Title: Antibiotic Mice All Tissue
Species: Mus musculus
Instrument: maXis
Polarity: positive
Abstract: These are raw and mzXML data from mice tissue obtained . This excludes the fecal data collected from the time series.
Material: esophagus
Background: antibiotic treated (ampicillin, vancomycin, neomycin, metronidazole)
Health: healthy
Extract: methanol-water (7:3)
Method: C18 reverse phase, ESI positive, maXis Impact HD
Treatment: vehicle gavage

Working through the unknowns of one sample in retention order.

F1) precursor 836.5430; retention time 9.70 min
184.073 100
651.534 24
185.079 11
283.995 9 C10H7NO7P+
652.529 9
265.986 6
653.542 6
207.999 5
834.552 4
552.514 4 C38H66NO+
86.099 4
286.002 4
341.315 4
654.543 4
267.265 3
399.270 3
123.116 3
279.965 3
820.324 3
524.263 3
474.079 3
ID: Ion C46H79NO10P+, likely [M+H]+ of C46H78NO10P; structure open. Likely class: Glycerophospholipids.

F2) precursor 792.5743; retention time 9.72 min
184.072 100
86.097 16 C5H12N+
605.551 13 C39H73O4+
341.297 9
649.517 8 C36H74O7P+
164.018 8
185.079 8
606.556 8 C35H77NO4P+
186.074 7
164.006 6
119.087 6
117.065 6
603.536 6 C39H71O4+
161.136 5
339.259 5
352.266 5
376.290 5
648.520 5 C39H70NO6+
313.275 5
209.081 5 C11H13O4+
652.537 5
123.116 5 C9H15+
164.146 4
209.133 4 C16H17+
604.543 4 C35H75NO4P+
ID: Probably PC 34:1;O2, C42H82NO10P, as [M+H]+.

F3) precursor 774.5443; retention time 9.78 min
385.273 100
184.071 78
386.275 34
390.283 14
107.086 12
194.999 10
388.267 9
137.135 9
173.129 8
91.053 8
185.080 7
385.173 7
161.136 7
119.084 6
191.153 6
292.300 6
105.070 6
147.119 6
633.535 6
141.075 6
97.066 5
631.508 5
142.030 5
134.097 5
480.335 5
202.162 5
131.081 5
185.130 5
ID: The ion is C45H77NO7P+.

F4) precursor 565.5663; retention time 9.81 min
282.278 100 C18H36NO+
310.309 93 C20H40NO+
311.310 43
264.266 42
283.284 34
292.299 25 C20H38N+
265.266 18
309.320 15
252.261 8
299.304 7 C18H39N2O+
327.331 7
79.055 7
280.296 7
95.084 6
97.059 6
126.022 6
312.320 6
328.342 6
235.929 5
ID: Tentatively N-[2-(hexadecanoylamino)ethyl]octadecanamide, CCCCCCCCCCCCCCCCCC(=O)NCCNC(=O)CCCCCCCCCCCCCCC or a related isomer (C36H72N2O2, [M+H]+). This scan alone may not settle the call.
Structure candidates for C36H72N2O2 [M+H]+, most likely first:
  N-[2-(hexadecanoylamino)ethyl]octadecanamide, CCCCCCCCCCCCCCCCCC(=O)NCCNC(=O)CCCCCCCCCCCCCCC (0.60)
  none of these (0.40)

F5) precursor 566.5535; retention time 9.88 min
310.309 100 C20H40NO+
264.268 93 C18H34N+
282.282 65
292.301 45 C20H38N+
283.281 29
311.321 16
265.270 16
293.300 16
252.259 15
281.293 15
299.305 13
327.338 11
253.270 10
284.292 8
264.210 7
282.221 7
309.329 7
109.100 5 C8H13+
123.113 5
310.239 5
163.146 4
256.266 4
ID: A weak lead: Cer 36:1;O2, C36H71NO3, [M+H]+. This scan alone may not settle the call.

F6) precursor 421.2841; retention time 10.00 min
251.080 100 C15H11N2O2+
321.161 26 C20H21N2O2+
252.085 25
322.157 15
261.080 10
238.078 7
304.137 6
264.091 5
350.203 5
278.099 5
223.090 5
308.144 4
236.070 4 C15H10NO2+
240.082 4
253.080 4
225.081 3
174.985 3
ID: Ion C27H37N2O2+, likely [M+H]+ of C27H36N2O2; structure open. This scan alone may not settle the call.
Structure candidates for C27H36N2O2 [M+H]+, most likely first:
  1-(2-ethylhexylamino)-4-(pentylamino)anthracene-9,10-dione, CCCCCNc1ccc(NCC(CC)CCCC)c2c1C(=O)c1ccccc1C2=O (0.09)
  CCCCCCCCNc1ccc(NCCCCC)c2c1C(=O)c1ccccc1C2=O (in silico) (0.07)
  none of these (0.84)

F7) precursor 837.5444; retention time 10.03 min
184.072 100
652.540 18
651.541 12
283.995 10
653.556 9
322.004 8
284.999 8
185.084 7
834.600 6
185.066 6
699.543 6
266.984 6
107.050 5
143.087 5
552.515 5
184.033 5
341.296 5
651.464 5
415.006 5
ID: Probably PS 40:6, C46H78NO10P, as [M+H]+. What was isolated is the M+1 isotope of that ion.

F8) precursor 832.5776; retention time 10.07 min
184.073 100
146.980 15
283.993 11 C10H7NO7P+
773.508 10 C45H74O8P+ (loss of C3H9N)
207.996 8
651.525 8
86.093 6
267.996 5
126.023 5
341.309 5
121.091 4
649.525 4
184.014 4 C7H7NO3P+
ID: A weak lead: PC 40:7, C48H82NO8P, [M+H]+.

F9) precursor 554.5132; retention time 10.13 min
264.269 100 C18H34N+
265.268 22
282.277 16
264.227 7
123.055 5
283.275 4
114.090 4
488.488 4
282.240 4
356.059 4
252.263 3
104.108 3
ID: Ion C34H68NO4+, likely [M+H]+ of C34H67NO4; structure open. This scan alone may not settle the call.

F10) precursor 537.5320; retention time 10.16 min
282.277 100 C18H36NO+
283.284 26
299.310 17
281.288 13
264.267 11 C18H34N+
284.292 9
363.788 8
408.788 7
310.300 5
254.242 5
282.221 5
187.096 5
453.792 5
99.117 4 C7H15+
252.277 4
265.259 4
125.075 4
ID: Ion C34H69N2O2+, likely [M+H]+ of C34H68N2O2; structure open. This scan alone may not settle the call.
Structure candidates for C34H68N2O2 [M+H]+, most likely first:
  N-[2-(hexadecanoylamino)ethyl]hexadecanamide, CCCCCCCCCCCCCCCC(=O)NCCNC(=O)CCCCCCCCCCCCCCC (0.45)
  none of these (0.55)

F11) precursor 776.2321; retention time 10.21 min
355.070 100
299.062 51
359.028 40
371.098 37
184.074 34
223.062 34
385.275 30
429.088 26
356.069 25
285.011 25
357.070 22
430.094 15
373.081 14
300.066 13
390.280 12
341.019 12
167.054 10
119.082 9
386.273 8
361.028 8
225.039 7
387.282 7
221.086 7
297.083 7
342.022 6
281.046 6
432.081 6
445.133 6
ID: Likely siloxane background ion.

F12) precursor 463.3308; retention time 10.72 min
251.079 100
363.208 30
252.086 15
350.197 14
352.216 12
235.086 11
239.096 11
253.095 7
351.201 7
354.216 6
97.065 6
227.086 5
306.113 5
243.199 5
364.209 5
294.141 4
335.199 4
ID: The ion is C30H43N2O2+. This scan alone may not settle the call.

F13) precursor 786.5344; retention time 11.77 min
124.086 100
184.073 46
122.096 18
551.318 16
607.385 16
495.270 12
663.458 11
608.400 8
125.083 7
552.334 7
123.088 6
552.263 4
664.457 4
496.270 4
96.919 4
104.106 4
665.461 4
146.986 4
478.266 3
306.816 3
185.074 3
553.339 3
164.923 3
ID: Fragments with one fitting formula: 124.086 C6H10N3+, 122.096 C8H12N+. No formula scored well. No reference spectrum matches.

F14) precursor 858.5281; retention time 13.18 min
207.999 100
283.022 25
858.519 9 precursor
651.537 9
673.525 8
121.089 7
647.504 6 C43H67O4+
207.963 6 C4H3NO7P+
367.275 6
271.179 6
456.718 6
520.336 6
723.536 6
370.817 6
627.544 5
198.981 5
395.407 5
669.496 5
201.163 5 C15H21+
ID: Ion C46H78NNaO10P+, likely [M+Na]+ of C46H78NO10P; structure open. Likely class: Glycerophospholipids. This scan alone may not settle the call.

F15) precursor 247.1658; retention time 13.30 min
124.087 100 C6H10N3+
148.085 30
107.061 19 C6H7N2+
125.088 14
83.057 7
149.084 4
230.907 3
ID: Ion formula probably C12H19N6+. This scan alone may not settle the call.

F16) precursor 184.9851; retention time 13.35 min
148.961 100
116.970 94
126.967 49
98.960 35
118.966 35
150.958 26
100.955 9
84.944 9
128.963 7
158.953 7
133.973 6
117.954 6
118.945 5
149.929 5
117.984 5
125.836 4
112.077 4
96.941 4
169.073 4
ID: Likely inorganic or metal-containing ion.

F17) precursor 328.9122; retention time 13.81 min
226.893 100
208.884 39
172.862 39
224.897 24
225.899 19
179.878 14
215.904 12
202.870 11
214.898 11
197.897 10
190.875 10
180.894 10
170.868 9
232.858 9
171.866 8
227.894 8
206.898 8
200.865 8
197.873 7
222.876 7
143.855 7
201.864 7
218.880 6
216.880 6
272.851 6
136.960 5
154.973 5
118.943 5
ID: Likely inorganic or metal-containing ion.
